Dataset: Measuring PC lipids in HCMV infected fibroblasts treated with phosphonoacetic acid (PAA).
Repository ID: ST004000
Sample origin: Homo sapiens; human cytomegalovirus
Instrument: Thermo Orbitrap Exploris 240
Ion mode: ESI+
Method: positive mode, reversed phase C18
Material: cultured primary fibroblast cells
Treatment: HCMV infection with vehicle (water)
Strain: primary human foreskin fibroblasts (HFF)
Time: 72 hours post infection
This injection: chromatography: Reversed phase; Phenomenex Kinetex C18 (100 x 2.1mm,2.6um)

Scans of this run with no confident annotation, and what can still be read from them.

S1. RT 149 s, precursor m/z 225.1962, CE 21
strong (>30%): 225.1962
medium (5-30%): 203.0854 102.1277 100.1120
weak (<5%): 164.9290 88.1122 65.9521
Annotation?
Best ion formula, uncertain: C13H25N2O+. Estimated probability 0.72. The spectrum may be mixed.
Peak formulas, by exact mass: 88.1122: C5H14N+ | 100.1120: C6H14N+ | 102.1277: C6H16N+ | 225.1962: precursor
Structure candidates for C13H24N2O [M+H]+, most likely first: Dicyclohexylurea, O=C(NC1CCCCC1)NC1CCCCC1 20% | none of these 80%

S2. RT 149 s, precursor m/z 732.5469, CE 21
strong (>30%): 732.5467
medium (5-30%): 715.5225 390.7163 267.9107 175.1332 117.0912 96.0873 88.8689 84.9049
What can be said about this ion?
The ion is C36H78NO13+. This scan alone may not settle the call.

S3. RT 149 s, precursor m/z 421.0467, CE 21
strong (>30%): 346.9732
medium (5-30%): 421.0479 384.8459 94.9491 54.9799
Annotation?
Likely inorganic or metal-containing ion. Estimated probability 0.65.

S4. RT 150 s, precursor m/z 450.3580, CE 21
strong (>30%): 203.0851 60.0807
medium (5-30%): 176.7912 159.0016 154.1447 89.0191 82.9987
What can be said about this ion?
Best ion formula, uncertain: C27H48NO4+. This scan alone may not settle the call.

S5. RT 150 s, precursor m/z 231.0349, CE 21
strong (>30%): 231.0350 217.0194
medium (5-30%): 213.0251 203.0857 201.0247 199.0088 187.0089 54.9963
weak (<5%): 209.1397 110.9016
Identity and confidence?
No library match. No confident formula. Precursor loses H2O to 213.0251, CH2O to 201.0247, CH4O to 199.0088.

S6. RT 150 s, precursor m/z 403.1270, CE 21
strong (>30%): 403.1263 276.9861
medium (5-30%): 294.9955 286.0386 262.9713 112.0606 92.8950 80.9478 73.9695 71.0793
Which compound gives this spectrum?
Likely metal adduct ion. Estimated probability 0.58.

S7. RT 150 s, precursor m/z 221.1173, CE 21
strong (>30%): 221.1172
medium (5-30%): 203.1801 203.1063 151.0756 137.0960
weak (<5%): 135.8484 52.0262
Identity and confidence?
Best ion formula, uncertain: C13H17O3+. Estimated probability 0.84.
Peak formulas, by exact mass: 137.0960: C9H13O+ (C4H4O2 lost) | 151.0756: C9H11O2+ (C4H6O lost) | 203.1063: C13H15O2+ (H2O lost) | 221.1172: precursor
Structure candidates for C13H16O3 [M+H]+, most likely first: 6,7-dimethoxy-1-methyl-3,4-dihydro-1H-naphthalen-2-one, COc1cc2c(cc1OC)C(C)C(=O)CC2 12% | none of these 88%

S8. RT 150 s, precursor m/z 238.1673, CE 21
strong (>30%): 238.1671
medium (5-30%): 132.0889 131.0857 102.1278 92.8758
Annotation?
The ion is C18H21+. The selected precursor is its M+1 isotope peak.

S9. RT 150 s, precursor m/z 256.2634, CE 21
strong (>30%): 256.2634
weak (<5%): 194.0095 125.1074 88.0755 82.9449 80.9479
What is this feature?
Best ion formula, uncertain: C16H34NO+.

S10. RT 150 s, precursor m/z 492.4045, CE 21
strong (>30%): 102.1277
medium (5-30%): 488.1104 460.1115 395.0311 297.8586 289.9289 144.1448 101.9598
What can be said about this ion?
Best ion formula, uncertain: C30H54NO4+. This scan alone may not settle the call. Estimated probability 0.83.
Peak formulas, by exact mass: 102.1277: C6H16N+

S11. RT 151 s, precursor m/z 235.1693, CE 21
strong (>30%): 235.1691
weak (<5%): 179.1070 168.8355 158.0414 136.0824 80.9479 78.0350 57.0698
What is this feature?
Best ion formula, uncertain: C15H23O2+.

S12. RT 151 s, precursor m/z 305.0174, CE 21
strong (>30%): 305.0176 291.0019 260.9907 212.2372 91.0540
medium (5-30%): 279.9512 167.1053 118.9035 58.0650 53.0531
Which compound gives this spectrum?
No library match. No confident formula. The spectrum may be mixed.

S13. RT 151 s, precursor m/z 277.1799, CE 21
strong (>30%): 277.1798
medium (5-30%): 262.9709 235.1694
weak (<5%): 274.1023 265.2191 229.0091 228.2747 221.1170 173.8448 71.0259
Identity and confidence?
Best ion formula, uncertain: C17H25O3+.

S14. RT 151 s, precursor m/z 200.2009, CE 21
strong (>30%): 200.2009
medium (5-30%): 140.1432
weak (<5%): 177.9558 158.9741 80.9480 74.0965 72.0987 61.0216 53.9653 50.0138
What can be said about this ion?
Ion C12H26NO+, likely [M+H]+ of C12H25NO; structure open. This scan alone may not settle the call. Estimated probability 0.76.
Peak formulas, by exact mass: 74.0965: C4H12N+ | 140.1432: C9H18N+ (C3H8O lost) | 200.2009: precursor

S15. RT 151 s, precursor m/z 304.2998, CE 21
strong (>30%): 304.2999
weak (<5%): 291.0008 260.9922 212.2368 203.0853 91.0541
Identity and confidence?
Likely Benzododecinium, CCCCCCCCCCCC[N+](C)(C)Cc1ccccc1 or a close isomer (C21H38N, [M]+).
